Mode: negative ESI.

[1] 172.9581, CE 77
42.941 13
76.970 30 CHO2S- (CH4O3S lost)
154.947 100 C2H3O4S2- (H2O lost)
Call: Composition C2H5O5S2-; not identified further. A better scan would help confirm this. Confidence 0.91. RT 3.5 min.

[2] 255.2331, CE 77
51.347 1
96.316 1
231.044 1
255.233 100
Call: Composition C16H31O2-; not identified further. A better scan would help confirm this. RT 3.5 min.

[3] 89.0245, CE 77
43.019 47 C2H3O- (CH2O2 lost)
51.363 20
67.670 19
89.025 100 precursor
Call: Composition C3H5O3-; not identified further. A better scan would help confirm this. Confidence 0.98. RT 3.5 min.

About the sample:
Organism or sample type: Escherichia coli
MS platform: Thermo Orbitrap Exploris 240
Strain: clinical isolate
Dose: 4x MIC
Material: bacterial cell pellet
Time: 4 h
Project: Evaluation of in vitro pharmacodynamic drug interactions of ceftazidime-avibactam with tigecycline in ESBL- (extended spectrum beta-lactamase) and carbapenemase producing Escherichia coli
